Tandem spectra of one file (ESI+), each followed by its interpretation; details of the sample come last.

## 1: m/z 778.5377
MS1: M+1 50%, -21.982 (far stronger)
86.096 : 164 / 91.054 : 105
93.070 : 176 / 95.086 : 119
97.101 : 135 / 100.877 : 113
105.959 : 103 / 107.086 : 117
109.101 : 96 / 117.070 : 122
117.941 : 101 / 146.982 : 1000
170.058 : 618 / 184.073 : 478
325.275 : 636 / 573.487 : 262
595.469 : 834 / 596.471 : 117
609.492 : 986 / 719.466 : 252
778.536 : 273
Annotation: Tentatively PE-NMe(16:0/20:3(8Z,11Z,14Z)), CCCCCC=CCC=CCC=CCCCCCCC(=O)OC(COC(=O)CCCCCCCCCCCCCCC)COP(=O)(O)OCCNC or a related isomer (C42H78NO8P, [M+Na]+). Another ion of the same compound would help confirm this. Observed at 560 s. CE 30.
Fragment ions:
- 778.536 = C42H78NNaO8P+ (precursor)
- 573.487 = C37H65O4+
- 325.275 = C23H35N+•
- 146.982 = C2H5NaO4P+
- 117.070 = C9H9+
- 109.101 = C8H13+
- 107.086 = C8H11+
- 97.101 = C7H13+
- 95.086 = C7H11+
- 93.070 = C7H9+
- 91.054 = C7H7+
- 86.096 = C5H12N+

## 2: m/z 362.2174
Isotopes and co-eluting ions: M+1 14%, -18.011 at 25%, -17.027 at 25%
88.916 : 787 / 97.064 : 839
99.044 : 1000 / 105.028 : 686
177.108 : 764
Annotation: Ion formula probably C17H32NO7+. A better scan would help confirm this. Some main peaks are unassigned, so the spectrum may be mixed. Observed at 560 s. CE 30.

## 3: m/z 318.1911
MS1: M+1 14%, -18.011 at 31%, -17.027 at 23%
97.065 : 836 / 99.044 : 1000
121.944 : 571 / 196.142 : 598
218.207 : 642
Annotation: Ion formula probably C15H28NO6+. Observed at 560 s. CE 30.
Fragment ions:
- 99.044 = C5H7O2+
- 97.065 = C6H9O+

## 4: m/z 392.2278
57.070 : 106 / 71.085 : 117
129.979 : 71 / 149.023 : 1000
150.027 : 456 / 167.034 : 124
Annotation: Ion formula probably C18H34NO8+. The call may need more than this one scan. The spectrum may be mixed. Observed at 560 s. CE 30.
Fragment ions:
- 167.034 = C8H7O4+
- 149.023 = C8H5O3+
- 71.085 = C5H11+
- 57.070 = C4H9+

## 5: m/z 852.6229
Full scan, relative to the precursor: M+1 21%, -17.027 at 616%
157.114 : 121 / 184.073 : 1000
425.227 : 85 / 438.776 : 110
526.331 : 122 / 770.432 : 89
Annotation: Ion formula probably C47H87N3O8P+. Another ion of the same compound would help confirm this. Observed at 560 s. CE 30.
Fragment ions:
- 184.073 = C5H15NO4P+

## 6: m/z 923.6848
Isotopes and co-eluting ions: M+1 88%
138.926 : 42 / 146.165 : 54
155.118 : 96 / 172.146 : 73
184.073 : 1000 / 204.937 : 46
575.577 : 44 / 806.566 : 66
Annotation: Likely the lipid PC 44:6;O (C52H92NO9P, [M+NH4]+). Observed at 560 s. CE 30.
Fragment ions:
- 806.566 = C46H81NO8P+
- 184.073 = C5H15NO4P+
- 155.118 = C8H15N2O+

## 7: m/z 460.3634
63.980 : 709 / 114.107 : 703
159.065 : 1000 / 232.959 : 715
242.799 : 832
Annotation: Ion formula probably C25H50NO6+. A better scan would help confirm this. Some main peaks are unassigned, so the spectrum may be mixed. The spectrum may be mixed. Observed at 560 s. CE 30.

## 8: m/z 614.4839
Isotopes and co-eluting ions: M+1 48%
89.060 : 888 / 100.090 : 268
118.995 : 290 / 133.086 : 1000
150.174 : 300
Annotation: Ion C31H68NO10+, likely [M+NH4]+ of C31H64O10; structure open. Observed at 560 s. CE 30.
Structure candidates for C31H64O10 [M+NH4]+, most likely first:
- 0.26 CCCCCCCCCCCCCOCCOCCOCCOCCOCCOCCOCCOCCOCCO
- 0.74 something else
Fragment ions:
- 133.086 = C6H13O3+
- 89.060 = C4H9O2+

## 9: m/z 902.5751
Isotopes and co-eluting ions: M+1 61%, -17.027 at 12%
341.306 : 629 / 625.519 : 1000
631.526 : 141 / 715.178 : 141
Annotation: Likely the lipid PI 38:5 (C47H81O13P, [M+NH4]+). Observed at 561 s. CE 30.
Fragment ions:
- 625.519 = C41H69O4+

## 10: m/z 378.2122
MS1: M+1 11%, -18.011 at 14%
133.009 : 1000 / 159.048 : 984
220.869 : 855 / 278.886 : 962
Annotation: Ion formula C17H32NO8+; adduct and structure open. A better scan would help confirm this. Some main peaks are unassigned, so the spectrum may be mixed. Observed at 561 s. CE 30.

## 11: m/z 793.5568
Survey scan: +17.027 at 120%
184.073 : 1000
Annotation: Ion formula probably C45H79NO8P+. Observed at 561 s. CE 30.

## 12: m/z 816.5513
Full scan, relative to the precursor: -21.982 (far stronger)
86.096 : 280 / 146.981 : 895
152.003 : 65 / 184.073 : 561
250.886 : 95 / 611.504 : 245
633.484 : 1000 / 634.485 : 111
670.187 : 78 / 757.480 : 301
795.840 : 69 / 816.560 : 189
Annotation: Ion C45H80NNaO8P+, likely [M+Na]+ of C45H80NO8P; structure open. Observed at 561 s. CE 30.
Fragment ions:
- 816.560 = C45H80NNaO8P+ (precursor)
- 611.504 = C43H65NO+•
- 146.981 = C2H5NaO4P+
- 86.096 = C5H12N+

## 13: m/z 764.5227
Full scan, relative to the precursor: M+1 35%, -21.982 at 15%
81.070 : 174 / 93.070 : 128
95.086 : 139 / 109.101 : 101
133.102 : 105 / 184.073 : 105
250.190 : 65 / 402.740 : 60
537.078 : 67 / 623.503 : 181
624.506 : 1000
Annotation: Ion formula C43H75NO8P+; adduct and structure open. Observed at 561 s. CE 30.

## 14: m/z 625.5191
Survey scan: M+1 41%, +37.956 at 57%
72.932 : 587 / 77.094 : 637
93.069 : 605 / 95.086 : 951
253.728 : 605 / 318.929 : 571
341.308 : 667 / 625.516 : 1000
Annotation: Ion formula probably C41H69O4+. Observed at 562 s. CE 30.

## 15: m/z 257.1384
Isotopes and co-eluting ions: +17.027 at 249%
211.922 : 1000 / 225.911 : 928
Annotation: Ion formula probably C13H21O5+. Another ion of the same compound would help confirm this. Observed at 562 s. CE 30.

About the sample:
Organism: Caenorhabditis elegans
Acquired on: Thermo Orbitrap ID-X Tribrid
Sample metadata: medium: NGM plates with OP50, 51 mM NaCl; time: day 1 adult; genotype: wild type; material: whole worms (day 1 adults); method: positive mode lipidomics, C18; sample source: C.Elegans tissue
Title: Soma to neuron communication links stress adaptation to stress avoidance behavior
